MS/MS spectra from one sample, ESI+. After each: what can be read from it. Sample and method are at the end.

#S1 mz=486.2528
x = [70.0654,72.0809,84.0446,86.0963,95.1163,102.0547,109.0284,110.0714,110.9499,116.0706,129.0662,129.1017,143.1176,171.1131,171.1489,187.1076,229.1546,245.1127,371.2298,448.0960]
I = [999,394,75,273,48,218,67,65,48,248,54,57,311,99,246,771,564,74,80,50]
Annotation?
Ion formula probably C21H36N5O8+. This scan alone may not settle the call. Elutes at 95 s.
Peak formulas, by exact mass: 70.0654 C4H8N+; 72.0809 C4H10N+; 84.0446 C4H6NO+; 86.0963 C5H12N+; 102.0547 C4H8NO2+; 109.0284 C6H5O2+; 110.0714 C5H8N3+; 116.0706 C5H10NO2+; 129.0662 C5H9N2O2+; 129.1017 C6H13N2O+; 143.1176 C7H15N2O+; 171.1131 C8H15N2O2+; 171.1489 C9H19N2O+; 187.1076 C8H15N2O3+; 229.1546 C11H21N2O3+; 245.1127 C10H17N2O5+; 371.2298 C17H31N4O5+

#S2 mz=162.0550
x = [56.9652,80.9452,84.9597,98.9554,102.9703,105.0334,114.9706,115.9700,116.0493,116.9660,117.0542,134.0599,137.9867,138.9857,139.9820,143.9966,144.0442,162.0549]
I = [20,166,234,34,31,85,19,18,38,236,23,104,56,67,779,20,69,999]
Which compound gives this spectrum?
The ion is C9H8NO2+. May be an in-source fragment. Some main peaks are unassigned, so the spectrum may be mixed. Elutes at 95 s.

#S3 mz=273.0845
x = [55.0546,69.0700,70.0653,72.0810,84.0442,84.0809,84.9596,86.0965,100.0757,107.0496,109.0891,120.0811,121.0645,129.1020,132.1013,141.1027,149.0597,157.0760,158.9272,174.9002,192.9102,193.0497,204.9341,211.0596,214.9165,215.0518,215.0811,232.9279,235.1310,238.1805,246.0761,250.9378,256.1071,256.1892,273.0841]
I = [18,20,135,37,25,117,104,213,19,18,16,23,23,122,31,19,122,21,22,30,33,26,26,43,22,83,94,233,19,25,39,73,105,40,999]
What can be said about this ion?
Ion formula probably C12H14N2NaO4+. Another ion of the same compound would help confirm this. Elutes at 96 s.

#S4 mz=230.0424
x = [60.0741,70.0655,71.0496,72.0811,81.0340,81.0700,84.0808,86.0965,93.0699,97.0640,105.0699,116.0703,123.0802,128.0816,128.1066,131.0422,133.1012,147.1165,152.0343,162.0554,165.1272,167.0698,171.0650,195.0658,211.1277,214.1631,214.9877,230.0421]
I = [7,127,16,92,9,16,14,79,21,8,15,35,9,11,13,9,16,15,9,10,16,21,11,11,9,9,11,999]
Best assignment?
Ion formula probably C10H9NNaO4+. Another ion of the same compound would help confirm this. Elutes at 96 s.

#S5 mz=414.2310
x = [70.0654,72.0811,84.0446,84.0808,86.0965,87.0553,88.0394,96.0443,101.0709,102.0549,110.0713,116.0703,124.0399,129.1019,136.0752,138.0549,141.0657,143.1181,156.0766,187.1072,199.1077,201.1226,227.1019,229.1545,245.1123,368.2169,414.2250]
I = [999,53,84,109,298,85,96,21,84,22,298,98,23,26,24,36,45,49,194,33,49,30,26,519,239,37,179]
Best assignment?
Ion C18H32N5O6+, likely [M+H]+ of C18H31N5O6; structure open. This scan alone may not settle the call. Elutes at 97 s.
Peak formulas, by exact mass: 70.0654 C4H8N+; 72.0811 C4H10N+; 84.0446 C4H6NO+; 84.0808 C5H10N+; 86.0965 C5H12N+; 87.0553 C3H7N2O+; 88.0394 C3H6NO2+; 101.0709 C4H9N2O+; 110.0713 C5H8N3+; 116.0703 C5H10NO2+; 141.0657 C6H9N2O2+; 143.1181 C7H15N2O+; 156.0766 C6H10N3O2+; 199.1077 C9H15N2O3+; 229.1545 C11H21N2O3+; 245.1123 C10H17N2O5+

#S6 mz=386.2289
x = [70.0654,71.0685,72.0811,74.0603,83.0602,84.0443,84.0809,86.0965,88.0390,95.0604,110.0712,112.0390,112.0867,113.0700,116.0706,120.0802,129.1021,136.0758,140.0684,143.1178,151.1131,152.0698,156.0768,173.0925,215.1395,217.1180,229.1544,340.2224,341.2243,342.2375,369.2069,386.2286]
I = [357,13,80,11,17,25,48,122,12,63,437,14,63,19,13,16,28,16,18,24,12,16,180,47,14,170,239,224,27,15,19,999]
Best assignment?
Ion C18H32N3O6+, likely [M+H]+ of C18H31N3O6; structure open. Elutes at 97 s.
Peak formulas, by exact mass: 70.0654 C4H8N+; 72.0811 C4H10N+; 84.0443 C4H6NO+; 84.0809 C5H10N+; 86.0965 C5H12N+; 95.0604 C5H7N2+; 110.0712 C5H8N3+; 112.0867 C5H10N3+; 113.0700 C5H9N2O+; 129.1021 C6H13N2O+; 143.1178 C7H15N2O+; 156.0768 C6H10N3O2+; 173.0925 C7H13N2O3+; 217.1180 C9H17N2O4+; 229.1544 C11H21N2O3+; 340.2224 C17H30N3O4+; 386.2286 precursor

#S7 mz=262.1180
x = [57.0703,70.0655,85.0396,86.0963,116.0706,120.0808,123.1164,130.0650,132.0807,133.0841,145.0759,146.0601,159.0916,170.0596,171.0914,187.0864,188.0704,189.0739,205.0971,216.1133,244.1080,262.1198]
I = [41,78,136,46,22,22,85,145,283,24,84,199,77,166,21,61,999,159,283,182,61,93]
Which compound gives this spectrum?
Tentatively Glycyl-tryptophan, NCC(=O)NC(Cc1c[nH]c2ccccc12)C(=O)O or a related isomer (C13H15N3O3, [M+H]+). Class: Carboxylic acids and derivatives. Elutes at 97 s.
Structure candidates for C13H15N3O3 [M+H]+, most likely first: Glycyl-tryptophan, NCC(=O)NC(Cc1c[nH]c2ccccc12)C(=O)O 0.66; not listed 0.34
Peak formulas, by exact mass: 57.0703 C4H9+; 70.0655 C4H8N+; 85.0396 C3H5N2O+; 86.0963 C5H12N+; 130.0650 C9H8N+; 132.0807 C9H10N+; 145.0759 C9H9N2+; 146.0601 C9H8NO+; 159.0916 C10H11N2+; 170.0596 C11H8NO+; 187.0864 C11H11N2O+; 188.0704 C11H10NO2+; 205.0971 C11H13N2O2+; 216.1133 C12H14N3O+; 244.1080 C13H14N3O2+; 262.1198 precursor

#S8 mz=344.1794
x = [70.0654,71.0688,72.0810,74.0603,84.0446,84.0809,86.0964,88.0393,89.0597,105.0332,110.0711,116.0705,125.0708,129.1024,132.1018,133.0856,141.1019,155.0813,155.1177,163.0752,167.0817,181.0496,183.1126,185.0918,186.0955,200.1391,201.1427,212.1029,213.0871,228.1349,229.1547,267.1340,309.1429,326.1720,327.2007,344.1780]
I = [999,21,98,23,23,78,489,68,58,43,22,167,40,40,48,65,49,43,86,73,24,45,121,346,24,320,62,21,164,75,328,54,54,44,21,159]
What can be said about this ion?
Tentatively Asp-Pro-Ile, CCC(C)C(NC(=O)C1CCCN1C(=O)C(N)CC(=O)O)C(=O)O or a related isomer (C15H25N3O6, [M+H]+). Elutes at 97 s.
Structure candidates for C15H25N3O6 [M+H]+, most likely first: Asp-Pro-Ile, CCC(C)C(NC(=O)C1CCCN1C(=O)C(N)CC(=O)O)C(=O)O 0.24; Asp-Pro-Leu, CC(C)CC(NC(=O)C1CCCN1C(=O)C(N)CC(=O)O)C(=O)O 0.16; not listed 0.60
Peak formulas, by exact mass: 70.0654 C4H8N+; 72.0810 C4H10N+; 84.0809 C5H10N+; 86.0964 C5H12N+; 88.0393 C3H6NO2+; 89.0597 C4H9O2+; 105.0332 C7H5O+; 116.0705 C5H10NO2+; 125.0708 C6H9N2O+; 132.1018 C6H14NO2+; 133.0856 C6H13O3+; 141.1019 C7H13N2O+; 155.0813 C7H11N2O2+; 155.1177 C8H15N2O+; 163.0752 C10H11O2+; 181.0496 C9H9O4+; 183.1126 C9H15N2O2+; 185.0918 C8H13N2O3+; 200.1391 C9H18N3O2+; 213.0871 C9H13N2O4+; 228.1349 C10H18N3O3+; 229.1547 C11H21N2O3+; 267.1340 C13H19N2O4+; 309.1429 C15H21N2O5+; 326.1720 C15H24N3O5+; 344.1780 precursor

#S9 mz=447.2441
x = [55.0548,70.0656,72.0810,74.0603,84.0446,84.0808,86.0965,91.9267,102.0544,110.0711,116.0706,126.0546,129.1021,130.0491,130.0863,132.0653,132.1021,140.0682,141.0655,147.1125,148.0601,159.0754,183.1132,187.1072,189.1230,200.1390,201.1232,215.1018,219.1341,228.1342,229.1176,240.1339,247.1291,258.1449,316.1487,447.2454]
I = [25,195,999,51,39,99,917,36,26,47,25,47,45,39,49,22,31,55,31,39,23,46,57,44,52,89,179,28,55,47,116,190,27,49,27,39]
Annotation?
Ion C19H35N4O8+, likely [M+H]+ of C19H34N4O8; structure open. This scan alone may not settle the call. Elutes at 98 s.
Peak formulas, by exact mass: 70.0656 C4H8N+; 72.0810 C4H10N+; 74.0603 C3H8NO+; 84.0808 C5H10N+; 86.0965 C5H12N+; 110.0711 C5H8N3+; 126.0546 C6H8NO2+; 129.1021 C6H13N2O+; 130.0863 C6H12NO2+; 159.0754 C6H11N2O3+; 183.1132 C9H15N2O2+; 187.1072 C8H15N2O3+; 189.1230 C8H17N2O3+; 200.1390 C9H18N3O2+; 201.1232 C9H17N2O3+; 219.1341 C9H19N2O4+; 228.1342 C10H18N3O3+; 229.1176 C10H17N2O4+; 240.1339 C11H18N3O3+; 258.1449 C11H20N3O4+; 447.2454 precursor

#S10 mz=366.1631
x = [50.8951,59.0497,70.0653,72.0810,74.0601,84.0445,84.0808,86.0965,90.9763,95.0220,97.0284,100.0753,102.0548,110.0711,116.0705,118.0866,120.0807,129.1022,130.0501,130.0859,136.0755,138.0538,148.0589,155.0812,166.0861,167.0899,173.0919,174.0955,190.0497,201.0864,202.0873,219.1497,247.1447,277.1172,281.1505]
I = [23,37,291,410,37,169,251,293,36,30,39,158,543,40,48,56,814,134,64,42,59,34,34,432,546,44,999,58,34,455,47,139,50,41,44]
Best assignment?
Tentatively Glu-Ala-Phe, CC(NC(=O)C(N)CCC(=O)O)C(=O)NC(Cc1ccccc1)C(=O)O or a related isomer (C17H23N3O6, [M+H]+). Elutes at 98 s.
Structure candidates for C17H23N3O6 [M+H]+, most likely first: Glu-Ala-Phe, CC(NC(=O)C(N)CCC(=O)O)C(=O)NC(Cc1ccccc1)C(=O)O 0.42; not listed 0.58
Peak formulas, by exact mass: 70.0653 C4H8N+; 72.0810 C4H10N+; 84.0445 C4H6NO+; 84.0808 C5H10N+; 86.0965 C5H12N+; 100.0753 C5H10NO+; 102.0548 C4H8NO2+; 110.0711 C5H8N3+; 116.0705 C5H10NO2+; 118.0866 C5H12NO2+; 120.0807 C8H10N+; 129.1022 C6H13N2O+; 130.0501 C5H8NO3+; 130.0859 C6H12NO2+; 136.0755 C8H10NO+; 155.0812 C7H11N2O2+; 166.0861 C9H12NO2+; 173.0919 C7H13N2O3+; 201.0864 C8H13N2O4+; 219.1497 C13H19N2O+; 247.1447 C14H19N2O2+; 277.1172 C14H17N2O4+; 281.1505 C14H21N2O4+

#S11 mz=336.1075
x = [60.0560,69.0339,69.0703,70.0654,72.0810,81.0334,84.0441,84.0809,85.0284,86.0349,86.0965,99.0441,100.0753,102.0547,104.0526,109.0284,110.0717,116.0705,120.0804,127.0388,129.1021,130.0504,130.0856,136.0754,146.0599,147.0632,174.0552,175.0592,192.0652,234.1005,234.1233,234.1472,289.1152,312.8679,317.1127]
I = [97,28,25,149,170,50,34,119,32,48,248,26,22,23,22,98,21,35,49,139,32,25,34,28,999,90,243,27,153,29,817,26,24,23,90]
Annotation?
Ion formula probably C16H18NO7+. Elutes at 99 s.
Peak formulas, by exact mass: 70.0654 C4H8N+; 72.0810 C4H10N+; 81.0334 C5H5O+; 84.0809 C5H10N+; 86.0965 C5H12N+; 109.0284 C6H5O2+; 120.0804 C8H10N+; 127.0388 C6H7O3+; 146.0599 C9H8NO+; 174.0552 C10H8NO2+; 192.0652 C10H10NO3+; 234.1233 C14H18O3+•

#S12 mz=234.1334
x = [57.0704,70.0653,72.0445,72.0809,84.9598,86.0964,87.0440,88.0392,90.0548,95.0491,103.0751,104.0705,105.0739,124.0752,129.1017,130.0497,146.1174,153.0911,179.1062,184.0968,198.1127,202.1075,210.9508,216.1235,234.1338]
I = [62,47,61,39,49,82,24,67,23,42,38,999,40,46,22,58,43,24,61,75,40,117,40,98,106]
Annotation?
[M+H]+ of C10H19NO5; best candidate, uncertain: Methyl pantothenate, COC(=O)CCNC(=O)C(O)C(C)(C)CO. Class: Carboxylic acids and derivatives. Elutes at 99 s.
Structure candidates for C10H19NO5 [M+H]+, most likely first: Methyl pantothenate, COC(=O)CCNC(=O)C(O)C(C)(C)CO 0.63; not listed 0.37
Peak formulas, by exact mass: 57.0704 C4H9+; 70.0653 C4H8N+; 72.0445 C3H6NO+; 86.0964 C5H12N+; 88.0392 C3H6NO2+; 95.0491 C6H7O+; 104.0705 C4H10NO2+; 124.0752 C7H10NO+; 130.0497 C5H8NO3+; 146.1174 C7H16NO2+; 184.0968 C9H14NO3+; 198.1127 C10H16NO3+; 202.1075 C9H16NO4+; 216.1235 C10H18NO4+; 234.1338 precursor

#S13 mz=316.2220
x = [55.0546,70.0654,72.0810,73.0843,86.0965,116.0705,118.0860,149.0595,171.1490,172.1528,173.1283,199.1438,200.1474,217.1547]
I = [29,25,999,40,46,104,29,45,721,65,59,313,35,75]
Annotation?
Likely CC(C)C(N)C(=O)NC(C(=O)NC(C(=O)O)C(C)C)C(C)C or a close isomer (C15H29N3O4, [M+H]+). Class: Polypeptides. Elutes at 99 s.
Structure candidates for C15H29N3O4 [M+H]+, most likely first: CC(C)C(N)C(=O)NC(C(=O)NC(C(=O)O)C(C)C)C(C)C 0.71; not listed 0.29
Peak formulas, by exact mass: 72.0810 C4H10N+; 86.0965 C5H12N+; 116.0705 C5H10NO2+; 149.0595 C9H9O2+; 171.1490 C9H19N2O+; 173.1283 C8H17N2O2+; 199.1438 C10H19N2O2+; 217.1547 C10H21N2O3+

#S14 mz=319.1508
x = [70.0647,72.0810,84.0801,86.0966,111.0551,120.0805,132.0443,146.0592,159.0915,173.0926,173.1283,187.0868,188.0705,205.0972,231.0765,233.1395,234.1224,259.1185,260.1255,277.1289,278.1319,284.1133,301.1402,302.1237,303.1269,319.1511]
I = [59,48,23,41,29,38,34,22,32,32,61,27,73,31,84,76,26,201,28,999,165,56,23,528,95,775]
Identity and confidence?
Ion formula probably C14H19N6O3+. This scan alone may not settle the call. Elutes at 100 s.
Peak formulas, by exact mass: 70.0647 C4H8N+; 72.0810 C4H10N+; 86.0966 C5H12N+; 188.0705 C11H10NO2+; 231.0765 C12H11N2O3+; 233.1395 C12H17N4O+; 259.1185 C13H15N4O2+; 277.1289 C13H17N4O3+; 284.1133 C14H14N5O2+; 302.1237 C14H16N5O3+; 319.1511 precursor

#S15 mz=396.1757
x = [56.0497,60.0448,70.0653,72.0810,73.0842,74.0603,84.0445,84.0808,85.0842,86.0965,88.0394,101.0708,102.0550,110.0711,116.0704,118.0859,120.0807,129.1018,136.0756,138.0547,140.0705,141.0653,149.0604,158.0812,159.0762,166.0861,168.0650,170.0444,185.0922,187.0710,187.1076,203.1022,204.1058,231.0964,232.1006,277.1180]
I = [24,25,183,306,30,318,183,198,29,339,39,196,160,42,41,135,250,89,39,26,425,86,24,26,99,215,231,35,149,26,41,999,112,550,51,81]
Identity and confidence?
Tentatively Thr-Glu-Phe, CC(O)C(N)C(=O)NC(CCC(=O)O)C(=O)NC(Cc1ccccc1)C(=O)O or a related isomer (C18H25N3O7, [M+H]+). Class: Carboxylic acids and derivatives. Elutes at 100 s.
Structure candidates for C18H25N3O7 [M+H]+, most likely first: Thr-Glu-Phe, CC(O)C(N)C(=O)NC(CCC(=O)O)C(=O)NC(Cc1ccccc1)C(=O)O 0.67; Glu-Thr-Phe, CC(O)C(NC(=O)C(N)CCC(=O)O)C(=O)NC(Cc1ccccc1)C(=O)O 0.07; not listed 0.26
Peak formulas, by exact mass: 70.0653 C4H8N+; 72.0810 C4H10N+; 74.0603 C3H8NO+; 84.0445 C4H6NO+; 84.0808 C5H10N+; 86.0965 C5H12N+; 101.0708 C4H9N2O+; 102.0550 C4H8NO2+; 110.0711 C5H8N3+; 116.0704 C5H10NO2+; 118.0859 C5H12NO2+; 120.0807 C8H10N+; 129.1018 C6H13N2O+; 140.0705 C7H10NO2+; 141.0653 C6H9N2O2+; 159.0762 C6H11N2O3+; 166.0861 C9H12NO2+; 168.0650 C8H10NO3+; 185.0922 C8H13N2O3+; 187.1076 C8H15N2O3+; 203.1022 C8H15N2O4+; 231.0964 C9H15N2O5+; 277.1180 C14H17N2O4+

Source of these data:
Organism: Mus musculus
Acquired on: Q Exactive
Sample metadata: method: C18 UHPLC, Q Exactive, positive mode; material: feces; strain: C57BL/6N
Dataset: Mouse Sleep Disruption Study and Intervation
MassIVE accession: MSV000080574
